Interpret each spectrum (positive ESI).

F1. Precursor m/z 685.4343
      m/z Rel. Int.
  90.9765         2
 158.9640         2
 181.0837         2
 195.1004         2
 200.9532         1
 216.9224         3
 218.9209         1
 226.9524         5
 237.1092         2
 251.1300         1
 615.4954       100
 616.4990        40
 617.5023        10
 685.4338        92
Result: Tentative composition C42H63NaO4P+. This ion alone may not settle the call. Much of the strong signal is not assigned to this ion. RT 684 s.

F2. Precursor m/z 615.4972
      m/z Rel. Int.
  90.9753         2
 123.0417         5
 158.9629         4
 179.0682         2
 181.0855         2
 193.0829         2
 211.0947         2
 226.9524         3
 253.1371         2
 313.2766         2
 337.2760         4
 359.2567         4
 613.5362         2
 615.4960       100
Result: Tentative composition C37H68NaO5+. RT 691 s.

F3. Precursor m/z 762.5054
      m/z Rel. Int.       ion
 120.9661         8
 164.0086        16 C2H8NNaO4P+
 184.0736       100
 185.0771         8
 226.9522         6
 599.5038         6
 621.4854        23 C39H66NaO4+
 622.4866        10
 623.5022        25
 624.5063        10
 625.5181        15 C39H70NaO4+
 719.4614         9 C39H69NaO8P+ (C2H5N lost)
 760.5848         7
 762.5032        13 precursor
Result: Tentative composition C41H74NNaO8P+. Likely class: Glycerophospholipids. Confidence 0.64. RT 727 s.

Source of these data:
Organism: Mus musculus
Mass spectrometer: maXis
Preparation in this study: Frozen tissue extracted with methanol-water (4:1); reverse phase C18 LC-MS/MS, positive electrospray, maXis II QTOF.
Material: liver
Sex: female
Medium: normal chow
Extract: methanol-water (4:1)
Method: C18 reverse phase, ESI positive, maXis II
Treatment: gavage of labeled Tyr-CA
Latitude and longitude as deposited: 32.88 N, 117.23 W
Study: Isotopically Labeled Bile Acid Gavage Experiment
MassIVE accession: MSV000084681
